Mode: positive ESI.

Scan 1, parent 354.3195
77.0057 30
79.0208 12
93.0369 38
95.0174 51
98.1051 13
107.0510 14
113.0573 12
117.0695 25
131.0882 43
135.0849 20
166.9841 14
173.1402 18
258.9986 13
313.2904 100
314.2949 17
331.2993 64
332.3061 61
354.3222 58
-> Unknown. Retention time: 5.5 min.

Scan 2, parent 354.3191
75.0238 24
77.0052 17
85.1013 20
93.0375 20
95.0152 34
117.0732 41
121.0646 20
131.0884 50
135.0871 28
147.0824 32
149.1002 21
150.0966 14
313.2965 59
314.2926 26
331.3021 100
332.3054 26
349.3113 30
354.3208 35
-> Unassigned. Retention time: 5.6 min.

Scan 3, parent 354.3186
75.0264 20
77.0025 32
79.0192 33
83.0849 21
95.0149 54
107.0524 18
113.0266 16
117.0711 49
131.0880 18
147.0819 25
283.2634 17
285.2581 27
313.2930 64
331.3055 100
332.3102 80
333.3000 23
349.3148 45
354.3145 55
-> Unknown. Retention time: 5.6 min.

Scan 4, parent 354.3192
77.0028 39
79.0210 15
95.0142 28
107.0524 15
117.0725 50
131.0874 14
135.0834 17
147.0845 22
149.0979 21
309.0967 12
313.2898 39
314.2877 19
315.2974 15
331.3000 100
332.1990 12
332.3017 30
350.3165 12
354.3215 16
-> No annotation. Retention time: 5.6 min.

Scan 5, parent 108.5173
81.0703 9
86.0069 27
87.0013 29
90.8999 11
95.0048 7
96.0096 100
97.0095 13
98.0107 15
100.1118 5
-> Not annotated. Retention time: 5.7 min.

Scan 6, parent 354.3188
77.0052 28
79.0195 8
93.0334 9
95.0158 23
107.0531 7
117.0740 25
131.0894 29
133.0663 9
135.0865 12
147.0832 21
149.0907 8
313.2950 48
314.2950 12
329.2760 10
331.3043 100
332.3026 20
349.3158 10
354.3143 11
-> No confident match or formula. Retention time: 5.7 min.

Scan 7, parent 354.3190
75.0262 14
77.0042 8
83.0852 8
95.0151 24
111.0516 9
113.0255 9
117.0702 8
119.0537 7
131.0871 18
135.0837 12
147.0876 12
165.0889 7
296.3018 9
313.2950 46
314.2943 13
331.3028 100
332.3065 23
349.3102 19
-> No confident match or formula. Retention time: 5.7 min.

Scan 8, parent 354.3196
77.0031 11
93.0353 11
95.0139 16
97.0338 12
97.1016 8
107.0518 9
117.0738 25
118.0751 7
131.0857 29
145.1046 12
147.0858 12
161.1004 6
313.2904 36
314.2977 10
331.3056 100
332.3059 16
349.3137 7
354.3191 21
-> Unassigned. Retention time: 5.7 min.

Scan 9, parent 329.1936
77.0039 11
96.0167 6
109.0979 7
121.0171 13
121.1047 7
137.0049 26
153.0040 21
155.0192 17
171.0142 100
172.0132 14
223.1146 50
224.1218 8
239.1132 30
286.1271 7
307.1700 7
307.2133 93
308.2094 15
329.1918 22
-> Not annotated. Retention time: 5.7 min.

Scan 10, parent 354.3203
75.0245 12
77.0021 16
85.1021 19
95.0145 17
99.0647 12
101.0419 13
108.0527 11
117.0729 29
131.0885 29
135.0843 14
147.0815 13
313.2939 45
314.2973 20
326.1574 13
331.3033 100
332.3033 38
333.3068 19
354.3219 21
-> Unknown. Retention time: 5.7 min.

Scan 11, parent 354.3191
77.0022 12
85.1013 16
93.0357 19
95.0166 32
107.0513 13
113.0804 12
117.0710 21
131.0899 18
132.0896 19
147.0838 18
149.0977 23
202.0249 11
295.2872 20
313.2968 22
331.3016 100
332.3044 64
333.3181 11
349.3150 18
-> No annotation. Retention time: 5.7 min.

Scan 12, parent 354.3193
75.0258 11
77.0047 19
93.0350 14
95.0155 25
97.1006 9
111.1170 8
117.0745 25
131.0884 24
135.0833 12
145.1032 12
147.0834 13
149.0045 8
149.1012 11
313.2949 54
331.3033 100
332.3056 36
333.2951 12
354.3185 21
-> No confident match or formula. Retention time: 5.7 min.

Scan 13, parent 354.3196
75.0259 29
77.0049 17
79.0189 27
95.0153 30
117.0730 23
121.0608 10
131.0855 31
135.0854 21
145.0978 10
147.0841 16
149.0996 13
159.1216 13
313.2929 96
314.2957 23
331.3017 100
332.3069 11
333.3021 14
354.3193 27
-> Unassigned. Retention time: 5.8 min.

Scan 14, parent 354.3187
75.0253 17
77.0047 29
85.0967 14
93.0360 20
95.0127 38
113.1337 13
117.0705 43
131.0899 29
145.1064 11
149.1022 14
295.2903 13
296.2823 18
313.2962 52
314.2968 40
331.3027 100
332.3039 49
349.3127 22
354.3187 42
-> Not annotated. Retention time: 5.8 min.

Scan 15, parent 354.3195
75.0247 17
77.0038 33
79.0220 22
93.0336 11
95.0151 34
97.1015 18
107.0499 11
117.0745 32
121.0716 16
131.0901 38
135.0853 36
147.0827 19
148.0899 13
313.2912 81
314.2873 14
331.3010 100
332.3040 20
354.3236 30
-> No annotation. Retention time: 5.8 min.

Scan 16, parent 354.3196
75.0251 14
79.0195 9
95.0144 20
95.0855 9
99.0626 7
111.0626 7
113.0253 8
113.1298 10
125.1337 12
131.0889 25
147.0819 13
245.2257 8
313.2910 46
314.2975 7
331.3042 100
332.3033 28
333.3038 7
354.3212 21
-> Unknown. Retention time: 5.8 min.

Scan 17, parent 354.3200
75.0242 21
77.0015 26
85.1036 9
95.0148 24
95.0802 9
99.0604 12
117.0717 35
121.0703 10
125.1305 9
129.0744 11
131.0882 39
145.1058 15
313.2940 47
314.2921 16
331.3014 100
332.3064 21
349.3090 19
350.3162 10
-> Not annotated. Retention time: 5.8 min.

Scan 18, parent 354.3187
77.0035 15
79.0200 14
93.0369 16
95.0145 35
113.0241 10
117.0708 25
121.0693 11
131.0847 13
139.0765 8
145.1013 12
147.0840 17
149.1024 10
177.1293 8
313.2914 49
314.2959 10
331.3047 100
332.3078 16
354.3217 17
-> Unassigned. Retention time: 5.8 min.

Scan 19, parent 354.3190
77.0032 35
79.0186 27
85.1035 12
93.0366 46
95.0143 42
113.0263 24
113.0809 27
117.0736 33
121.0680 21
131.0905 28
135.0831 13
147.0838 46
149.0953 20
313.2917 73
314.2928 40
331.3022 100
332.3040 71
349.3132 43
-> No annotation. Retention time: 5.8 min.

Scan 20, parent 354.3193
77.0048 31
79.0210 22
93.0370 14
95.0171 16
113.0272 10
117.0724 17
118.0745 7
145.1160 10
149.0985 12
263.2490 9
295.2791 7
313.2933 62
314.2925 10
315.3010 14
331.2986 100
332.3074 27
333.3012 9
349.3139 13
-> No confident match or formula. Retention time: 5.8 min.

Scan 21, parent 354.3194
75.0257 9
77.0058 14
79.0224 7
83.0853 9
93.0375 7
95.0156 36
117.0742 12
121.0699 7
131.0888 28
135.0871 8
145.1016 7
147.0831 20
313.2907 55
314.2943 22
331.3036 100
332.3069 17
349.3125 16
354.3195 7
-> No confident match or formula. Retention time: 5.8 min.

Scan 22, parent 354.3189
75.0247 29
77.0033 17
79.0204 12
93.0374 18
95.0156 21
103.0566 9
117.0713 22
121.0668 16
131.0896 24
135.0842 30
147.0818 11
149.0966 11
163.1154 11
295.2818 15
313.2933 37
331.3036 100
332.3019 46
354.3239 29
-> No annotation. Retention time: 5.9 min.

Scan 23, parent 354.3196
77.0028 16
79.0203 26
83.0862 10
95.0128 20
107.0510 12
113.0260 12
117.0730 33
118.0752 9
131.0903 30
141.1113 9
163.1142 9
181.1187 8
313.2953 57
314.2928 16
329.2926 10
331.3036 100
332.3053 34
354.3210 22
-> No confident match or formula. Retention time: 5.9 min.

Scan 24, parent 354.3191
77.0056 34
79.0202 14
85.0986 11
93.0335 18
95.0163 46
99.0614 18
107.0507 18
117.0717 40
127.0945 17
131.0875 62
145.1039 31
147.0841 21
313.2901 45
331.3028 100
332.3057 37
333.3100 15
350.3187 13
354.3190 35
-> Not annotated. Retention time: 5.9 min.

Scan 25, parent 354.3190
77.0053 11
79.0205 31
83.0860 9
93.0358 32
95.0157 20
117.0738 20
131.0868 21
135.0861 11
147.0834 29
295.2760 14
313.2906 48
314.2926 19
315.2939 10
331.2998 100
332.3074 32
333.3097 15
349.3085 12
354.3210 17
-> No annotation. Retention time: 5.9 min.

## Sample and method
MS platform: maXis 4G
Run type: blank
Data set: AMG Bloom Attack
MassIVE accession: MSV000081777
